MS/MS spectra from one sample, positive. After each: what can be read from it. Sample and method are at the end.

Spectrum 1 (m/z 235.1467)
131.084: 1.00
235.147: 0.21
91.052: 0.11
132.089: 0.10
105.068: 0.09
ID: Low-mass fragments fit 131.084 C10H11+. Formula candidates: C18H19+ 0.29. Retention 616 s.

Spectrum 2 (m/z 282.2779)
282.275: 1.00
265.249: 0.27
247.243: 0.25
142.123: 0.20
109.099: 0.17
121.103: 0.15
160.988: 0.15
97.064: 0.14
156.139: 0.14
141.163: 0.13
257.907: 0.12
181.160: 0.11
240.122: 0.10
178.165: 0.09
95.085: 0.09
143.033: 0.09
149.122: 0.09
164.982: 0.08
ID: Low-mass fragments fit 141.163 C10H21+, 95.085 C7H11+. Retention 609 s.

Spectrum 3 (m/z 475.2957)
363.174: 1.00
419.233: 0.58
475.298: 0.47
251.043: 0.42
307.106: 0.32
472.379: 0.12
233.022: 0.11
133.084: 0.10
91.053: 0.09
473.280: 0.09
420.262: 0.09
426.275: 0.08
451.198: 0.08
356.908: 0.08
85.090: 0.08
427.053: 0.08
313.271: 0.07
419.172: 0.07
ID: Peaks explained: 419.233 C24H36O4P+, 307.106 C16H20O4P+, 91.053 C7H7+. Likely formula C28H43O4P ([M+H]+, ion C28H44O4P+). Retention 612 s.

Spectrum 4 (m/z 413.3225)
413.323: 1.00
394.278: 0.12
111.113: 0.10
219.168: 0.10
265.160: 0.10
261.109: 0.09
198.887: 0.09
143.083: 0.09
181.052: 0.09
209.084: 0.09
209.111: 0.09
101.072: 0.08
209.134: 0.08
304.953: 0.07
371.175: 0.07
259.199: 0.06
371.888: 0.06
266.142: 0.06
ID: Composition C22H46NaO5+; not identified further. Another ion of the same compound would help confirm this. Retention 604 s.

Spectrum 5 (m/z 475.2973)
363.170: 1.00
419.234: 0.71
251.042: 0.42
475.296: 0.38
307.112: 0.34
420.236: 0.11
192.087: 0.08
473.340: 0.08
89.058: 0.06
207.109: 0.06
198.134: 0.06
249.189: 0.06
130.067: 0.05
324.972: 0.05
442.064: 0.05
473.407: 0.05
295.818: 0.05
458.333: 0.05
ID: Mass differences fit C4H8 to 419.234. Ion formula probably C28H44O4P+. A better scan would help confirm this. Retention 612 s.

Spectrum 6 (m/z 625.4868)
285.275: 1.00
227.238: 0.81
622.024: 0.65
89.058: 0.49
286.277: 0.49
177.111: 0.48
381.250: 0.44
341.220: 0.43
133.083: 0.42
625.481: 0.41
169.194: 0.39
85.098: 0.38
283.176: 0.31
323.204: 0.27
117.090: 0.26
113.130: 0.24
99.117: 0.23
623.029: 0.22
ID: Low-mass fragments fit 169.194 C12H25+, 117.090 C6H13O2+. Retention 616 s.

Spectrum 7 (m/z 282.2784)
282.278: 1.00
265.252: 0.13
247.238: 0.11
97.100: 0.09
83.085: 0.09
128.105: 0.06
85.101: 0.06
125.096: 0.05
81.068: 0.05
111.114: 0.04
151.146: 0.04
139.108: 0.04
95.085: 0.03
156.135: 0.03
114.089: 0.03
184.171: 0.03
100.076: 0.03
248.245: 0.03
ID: Fragments: 125.096 C8H13O+, 97.100 C7H13+, 85.101 C6H13+, 83.085 C6H11+. Composition C18H36NO+; not identified further. Retention 606 s.

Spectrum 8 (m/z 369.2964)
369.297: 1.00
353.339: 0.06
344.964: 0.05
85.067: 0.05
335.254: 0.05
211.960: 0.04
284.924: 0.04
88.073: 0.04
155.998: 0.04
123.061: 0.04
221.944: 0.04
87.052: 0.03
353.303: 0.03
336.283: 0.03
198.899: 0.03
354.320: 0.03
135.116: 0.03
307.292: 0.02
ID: Composition C20H42NaO4+; not identified further. Another ion of the same compound would help confirm this. Retention 602 s.

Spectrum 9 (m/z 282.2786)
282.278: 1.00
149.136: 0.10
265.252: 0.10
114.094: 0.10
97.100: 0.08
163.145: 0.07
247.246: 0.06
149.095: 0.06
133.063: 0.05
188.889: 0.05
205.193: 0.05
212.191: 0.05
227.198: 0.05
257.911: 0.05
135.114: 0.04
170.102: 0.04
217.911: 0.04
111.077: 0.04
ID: Mass differences fit NH3 to 265.252. Fragment formulas: 265.252 C18H33O+, 205.193 C15H25+, 97.100 C7H13+. Composition C18H36NO+; not identified further. Retention 608 s.

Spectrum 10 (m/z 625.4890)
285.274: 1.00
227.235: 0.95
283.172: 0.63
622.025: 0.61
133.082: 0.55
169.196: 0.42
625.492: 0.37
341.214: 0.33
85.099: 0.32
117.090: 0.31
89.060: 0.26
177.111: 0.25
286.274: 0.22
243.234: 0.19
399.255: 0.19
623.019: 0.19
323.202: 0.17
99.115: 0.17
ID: Composition C33H69O10+; not identified further. A better scan would help confirm this. Much of the strong signal is not assigned to this ion. Retention 615 s.

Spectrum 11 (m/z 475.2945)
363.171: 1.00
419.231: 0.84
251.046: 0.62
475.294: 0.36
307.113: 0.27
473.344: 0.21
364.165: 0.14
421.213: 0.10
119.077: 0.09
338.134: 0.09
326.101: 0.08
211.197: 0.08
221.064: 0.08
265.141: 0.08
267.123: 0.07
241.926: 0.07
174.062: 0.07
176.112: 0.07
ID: Mass differences fit C4H8 to 419.231. Ion formula probably C28H44O4P+. A better scan would help confirm this. (p = 0.82). Retention 611 s.

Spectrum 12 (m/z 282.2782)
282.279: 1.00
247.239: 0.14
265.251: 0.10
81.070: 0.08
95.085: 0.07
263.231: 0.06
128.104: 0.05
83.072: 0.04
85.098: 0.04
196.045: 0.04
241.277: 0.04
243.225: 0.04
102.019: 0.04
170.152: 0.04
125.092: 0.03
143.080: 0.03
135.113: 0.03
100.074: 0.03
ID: Mass differences fit NH3 to 265.251. Assigned ions: 265.251 C18H33O+, 170.152 C10H20NO+, 95.085 C7H11+, 81.070 C6H9+. Ion formula probably C18H36NO+. Retention 601 s.

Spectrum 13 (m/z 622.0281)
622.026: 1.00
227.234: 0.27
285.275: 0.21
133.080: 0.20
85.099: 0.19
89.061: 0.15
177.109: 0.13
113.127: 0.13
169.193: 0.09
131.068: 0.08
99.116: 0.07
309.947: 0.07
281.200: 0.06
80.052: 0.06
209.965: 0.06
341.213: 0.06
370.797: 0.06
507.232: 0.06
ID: Low-mass fragments fit 169.193 C12H25+, 99.116 C7H15+. Retention 615 s.

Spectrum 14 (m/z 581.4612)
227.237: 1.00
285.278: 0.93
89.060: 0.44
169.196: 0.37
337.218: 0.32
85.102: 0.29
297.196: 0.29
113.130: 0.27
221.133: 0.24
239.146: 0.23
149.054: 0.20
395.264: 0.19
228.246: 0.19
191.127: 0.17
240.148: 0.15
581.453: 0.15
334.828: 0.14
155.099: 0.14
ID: Fragments: 337.218 C16H33O7+, 285.278 C18H37O2+, 191.127 C9H19O4+. Ion formula probably C31H65O9+. Retention 616 s.

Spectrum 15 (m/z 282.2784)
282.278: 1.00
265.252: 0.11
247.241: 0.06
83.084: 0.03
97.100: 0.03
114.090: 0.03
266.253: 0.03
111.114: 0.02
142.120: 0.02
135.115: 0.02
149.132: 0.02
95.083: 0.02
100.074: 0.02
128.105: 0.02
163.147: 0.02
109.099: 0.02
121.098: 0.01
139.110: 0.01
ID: Mass differences fit H2O + NH3 to 247.241. Composition C18H36NO+; not identified further. Retention 597 s.

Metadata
Source given for the study: Sediment community
Mass spectrometer: maXis
Study design: Standards and controls accompanying a study of the metabolome of Belizean sediment. The runs include pure compound standards, a resin blank and sediment extracts made with different solvents.
Extract: methanol
Material: sediment extract
Method: maXis
Title: Standards and Controls Relating to Belizean Sediment Metabolome Analysis
